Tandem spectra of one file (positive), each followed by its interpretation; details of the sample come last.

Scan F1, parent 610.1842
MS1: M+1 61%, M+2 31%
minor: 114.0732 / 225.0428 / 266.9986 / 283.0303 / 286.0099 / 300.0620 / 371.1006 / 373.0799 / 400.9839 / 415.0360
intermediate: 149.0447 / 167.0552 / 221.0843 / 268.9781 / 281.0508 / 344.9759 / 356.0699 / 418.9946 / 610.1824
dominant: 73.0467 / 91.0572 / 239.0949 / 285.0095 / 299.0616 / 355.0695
Reads as siloxane background ion. Estimated probability 0.95. It comes off at 1.0 min. CE 35.

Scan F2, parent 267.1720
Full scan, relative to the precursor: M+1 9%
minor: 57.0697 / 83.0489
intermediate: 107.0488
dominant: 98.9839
Likely Tributyl phosphate, CCCCOP(=O)(OCCCC)OCCCC (C12H27O4P, [M+H]+). Likely class: Organic phosphoric acids and derivatives. Estimated probability 0.73. It comes off at 1.0 min. CE 35.
Chance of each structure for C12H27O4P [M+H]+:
  Tributyl phosphate, CCCCOP(=O)(OCCCC)OCCCC, p=0.73
  Triisobutyl phosphate, CC(C)COP(=O)(OCC(C)C)OCC(C)C, p=0.06
  something else, p=0.21
Peak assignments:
  98.9839: H4O4P+
  107.0488: C7H7O+

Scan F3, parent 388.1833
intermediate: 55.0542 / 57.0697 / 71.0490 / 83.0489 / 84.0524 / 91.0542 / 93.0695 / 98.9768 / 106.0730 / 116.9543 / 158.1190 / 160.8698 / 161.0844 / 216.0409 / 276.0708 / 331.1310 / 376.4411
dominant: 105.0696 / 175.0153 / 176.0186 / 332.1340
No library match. No formula scored well. Fragments with one fitting formula: 105.0696 C8H9+, 93.0695 C7H9+, 91.0542 C7H7+, 83.0489 C5H7O+, 71.0490 C4H7O+, 57.0697 C4H9+, 55.0542 C4H7+. The spectrum may be mixed. It comes off at 1.2 min. CE 35.

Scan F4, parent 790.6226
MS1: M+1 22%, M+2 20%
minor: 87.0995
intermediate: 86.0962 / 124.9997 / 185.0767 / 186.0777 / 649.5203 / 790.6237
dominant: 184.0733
Likely the lipid PC 36:1 (C44H86NO8P, [M+H]+). What was isolated is the M+2 isotope of that ion. Estimated probability 0.74. It comes off at 1.3 min. CE 35.

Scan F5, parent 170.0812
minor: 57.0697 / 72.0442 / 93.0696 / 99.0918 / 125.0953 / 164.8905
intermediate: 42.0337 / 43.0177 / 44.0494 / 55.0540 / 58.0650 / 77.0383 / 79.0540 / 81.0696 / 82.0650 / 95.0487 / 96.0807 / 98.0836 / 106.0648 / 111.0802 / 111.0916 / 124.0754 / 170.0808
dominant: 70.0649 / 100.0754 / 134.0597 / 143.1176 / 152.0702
Tentatively pyridoxine, Cc1ncc(CO)c(CO)c1O (C8H11NO3, [M+H]+). The call may need more than this one scan. Estimated probability 0.62. The spectrum may be mixed. It comes off at 2.2 min. CE 35.
Chance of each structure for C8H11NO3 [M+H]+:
  pyridoxine, Cc1ncc(CO)c(CO)c1O, p=0.62
  something else, p=0.38
Peak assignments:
  42.0337: C2H4N+
  43.0177: C2H3O+
  44.0494: C2H6N+
  55.0540: C4H7+
  57.0697: C4H9+
  58.0650: C3H8N+
  70.0649: C4H8N+
  72.0442: C3H6NO+ (C5H6O2 lost)
  77.0383: C6H5+ (C2H7NO3 lost)
  79.0540: C6H7+ (C2H5NO3 lost)
  81.0696: C6H9+ (C2H3NO3 lost)
  82.0650: C5H8N+ (C3H4O3 lost)
  93.0696: C7H9+ (CH3NO3 lost)
  95.0487: C6H7O+ (C2H5NO2 lost)
  96.0807: C6H10N+ (C2H2O3 lost)
  100.0754: C5H10NO+ (C3H2O2 lost)
  106.0648: C7H8N+ (CH2O2 + H2O lost)
  111.0802: C7H11O+ (CHNO2 lost)
  124.0754: C7H10NO+ (CH2O2 lost)
  134.0597: C8H8NO+ (2 H2O lost)
  152.0702: C8H10NO2+ (H2O lost)
  170.0808: C8H12NO3+ (precursor)

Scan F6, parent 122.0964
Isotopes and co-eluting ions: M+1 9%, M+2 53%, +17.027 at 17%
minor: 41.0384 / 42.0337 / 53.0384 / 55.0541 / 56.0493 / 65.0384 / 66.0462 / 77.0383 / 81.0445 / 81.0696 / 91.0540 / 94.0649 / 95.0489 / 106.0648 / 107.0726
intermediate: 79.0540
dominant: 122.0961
Tentatively 2,4,6-Trimethylpyridine, Cc1cc(C)nc(C)c1 (C8H11N, [M+H]+). Likely class: Pyridines and derivatives. Estimated probability 0.50. It comes off at 2.9 min. CE 35.
Chance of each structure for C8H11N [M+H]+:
  2,4,6-Trimethylpyridine, Cc1cc(C)nc(C)c1, p=0.50
  2,3,6-trimethylpyridine, Cc1ccc(C)c(C)n1, p=0.06
  something else, p=0.44
Peak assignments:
  41.0384: C3H5+ (C5H7N lost)
  42.0337: C2H4N+ (C6H8 lost)
  53.0384: C4H5+ (C4H7N lost)
  55.0541: C4H7+ (C4H5N lost)
  65.0384: C5H5+ (C3H7N lost)
  77.0383: C6H5+ (C2H7N lost)
  79.0540: C6H7+ (C2H5N lost)
  81.0696: C6H9+ (C2H3N lost)
  91.0540: C7H7+ (CH5N lost)
  94.0649: C6H8N+ (C2H4 lost)
  106.0648: C7H8N+ (CH4 lost)
  107.0726: C7H9N+•
  122.0961: C8H12N+ (precursor)

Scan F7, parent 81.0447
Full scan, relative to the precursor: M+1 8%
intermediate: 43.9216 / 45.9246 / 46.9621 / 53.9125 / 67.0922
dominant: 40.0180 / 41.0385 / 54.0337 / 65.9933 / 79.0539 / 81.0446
Ion formula probably C4H5N2+. The call may need more than this one scan. Estimated probability 0.84. It comes off at 3.0 min. CE 35.
Peak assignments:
  40.0180: C2H2N+ (C2H3N lost)
  41.0385: C3H5+ (CN2 lost)
  54.0337: C3H4N+ (HCN lost)
  81.0446: C4H5N2+ (precursor)

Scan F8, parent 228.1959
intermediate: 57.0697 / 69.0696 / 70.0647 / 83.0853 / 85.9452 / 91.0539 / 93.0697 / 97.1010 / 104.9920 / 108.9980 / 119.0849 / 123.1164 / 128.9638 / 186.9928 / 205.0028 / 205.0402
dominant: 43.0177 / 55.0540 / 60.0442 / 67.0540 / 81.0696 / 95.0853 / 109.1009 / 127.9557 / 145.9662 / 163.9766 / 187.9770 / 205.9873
Ion formula probably C13H26NO2+. Estimated probability 0.80. The spectrum may be mixed. It comes off at 3.7 min. CE 35.
Peak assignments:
  43.0177: C2H3O+
  55.0540: C4H7+
  57.0697: C4H9+
  60.0442: C2H6NO+
  67.0540: C5H7+
  69.0696: C5H9+
  70.0647: C4H8N+
  81.0696: C6H9+
  83.0853: C6H11+
  91.0539: C7H7+
  93.0697: C7H9+
  95.0853: C7H11+
  97.1010: C7H13+
  109.1009: C8H13+
  119.0849: C9H11+
  123.1164: C9H15+

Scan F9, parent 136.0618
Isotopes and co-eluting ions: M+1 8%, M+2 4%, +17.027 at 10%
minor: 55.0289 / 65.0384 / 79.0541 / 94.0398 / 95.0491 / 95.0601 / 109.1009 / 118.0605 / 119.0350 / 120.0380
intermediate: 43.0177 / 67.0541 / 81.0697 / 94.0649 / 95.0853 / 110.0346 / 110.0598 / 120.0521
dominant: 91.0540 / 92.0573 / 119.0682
Ion formula probably C5H6N5+. Some main peaks are unassigned, so the spectrum may be mixed. It comes off at 3.9 min. CE 35.

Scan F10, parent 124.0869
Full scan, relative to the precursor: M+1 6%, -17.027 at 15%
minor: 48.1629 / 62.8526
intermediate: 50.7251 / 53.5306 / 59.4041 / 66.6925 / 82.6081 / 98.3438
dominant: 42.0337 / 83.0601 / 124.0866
The ion is C6H10N3+. Estimated probability 0.98. It comes off at 8.7 min. CE 35.
Peak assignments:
  42.0337: C2H4N+ (C4H6N2 lost)
  83.0601: C4H7N2+ (C2H3N lost)
  124.0866: C6H10N3+ (precursor)

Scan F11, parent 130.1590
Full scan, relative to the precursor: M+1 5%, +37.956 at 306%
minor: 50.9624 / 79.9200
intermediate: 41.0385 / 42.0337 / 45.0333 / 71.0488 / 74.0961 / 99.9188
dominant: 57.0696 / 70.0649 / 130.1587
The ion is C8H20N+. Possibly formed in the source. It comes off at 8.8 min. CE 35.

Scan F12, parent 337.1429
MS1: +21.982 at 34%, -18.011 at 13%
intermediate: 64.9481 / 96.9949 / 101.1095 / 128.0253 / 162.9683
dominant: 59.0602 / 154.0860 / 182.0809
Ion formula probably C13H25N2O6S+. Estimated probability 0.74. It comes off at 9.0 min. CE 35.
Peak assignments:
  59.0602: C2H7N2+
  96.9949: CH5O3S+
  154.0860: C8H12NO2+
  162.9683: C4H3O5S+
  182.0809: C9H12NO3+

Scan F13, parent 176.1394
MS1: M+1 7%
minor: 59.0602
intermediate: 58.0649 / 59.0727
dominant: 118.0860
Ion formula probably C7H18N3O2+. Estimated probability 0.84. It comes off at 9.8 min. CE 35.
Peak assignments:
  58.0649: C3H8N+
  118.0860: C5H12NO2+ (C2H6N2 lost)

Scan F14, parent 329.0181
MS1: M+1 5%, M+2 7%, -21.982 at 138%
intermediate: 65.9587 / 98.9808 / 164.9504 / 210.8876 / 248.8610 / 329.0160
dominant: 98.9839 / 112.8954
Reads as inorganic or metal-containing ion. Estimated probability 0.65. It comes off at 9.8 min. CE 35.

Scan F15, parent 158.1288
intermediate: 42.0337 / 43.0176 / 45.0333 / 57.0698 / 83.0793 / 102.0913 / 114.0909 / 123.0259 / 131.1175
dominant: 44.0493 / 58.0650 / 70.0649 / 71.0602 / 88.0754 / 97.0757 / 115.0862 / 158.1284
C7H16N3O+; most likely C7H15N3O as [M+H]+. No structure assigned. Estimated probability 0.89. The spectrum may be mixed. It comes off at 10.2 min. CE 35.
Peak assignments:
  42.0337: C2H4N+
  43.0176: C2H3O+
  44.0493: C2H6N+
  45.0333: C2H5O+
  57.0698: C4H9+
  58.0650: C3H8N+
  70.0649: C4H8N+ (C3H8N2O lost)
  71.0602: C3H7N2+ (C4H9NO lost)
  88.0754: C4H10NO+ (C3H6N2 lost)
  97.0757: C5H9N2+ (C2H7NO lost)
  102.0913: C5H12NO+ (C2H4N2 lost)
  114.0909: C6H12NO+ (CH4N2 lost)
  115.0862: C5H11N2O+ (C2H5N lost)
  131.1175: C6H15N2O+ (HCN lost)
  158.1284: C7H16N3O+ (precursor)

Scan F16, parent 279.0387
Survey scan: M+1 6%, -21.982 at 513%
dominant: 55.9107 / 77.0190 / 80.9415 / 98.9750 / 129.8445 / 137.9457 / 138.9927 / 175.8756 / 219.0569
Reads as inorganic or metal-containing ion. Estimated probability 0.65. It comes off at 10.3 min. CE 35.

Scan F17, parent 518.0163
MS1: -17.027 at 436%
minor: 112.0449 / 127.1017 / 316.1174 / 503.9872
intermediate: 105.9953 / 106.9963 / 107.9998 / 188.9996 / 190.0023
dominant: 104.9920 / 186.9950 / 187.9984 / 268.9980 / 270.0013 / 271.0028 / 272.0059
Probably not a sample metabolite as such: iron adduct ion, FeC16H20N3O11S+. Estimated probability 0.55. It comes off at 10.5 min. CE 35.

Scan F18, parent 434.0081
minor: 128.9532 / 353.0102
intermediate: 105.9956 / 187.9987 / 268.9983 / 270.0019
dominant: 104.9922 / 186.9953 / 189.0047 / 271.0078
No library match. No formula scored well. It comes off at 10.8 min. CE 35.

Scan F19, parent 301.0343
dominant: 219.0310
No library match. Formula candidates: C13H9ClF3N2O+ (score 0.15, explains 77%). It comes off at 10.8 min. CE 35.

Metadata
Sample origin: Homo sapiens
Acquired on: Thermo Orbitrap Fusion Lumos Tribrid
Material: CAR-T cells
Health: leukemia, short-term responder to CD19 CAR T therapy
Treatment: rapamycin (mTOR inhibitor)
Method: HILIC positive mode
Sample: outcome: Short term responders
Dataset: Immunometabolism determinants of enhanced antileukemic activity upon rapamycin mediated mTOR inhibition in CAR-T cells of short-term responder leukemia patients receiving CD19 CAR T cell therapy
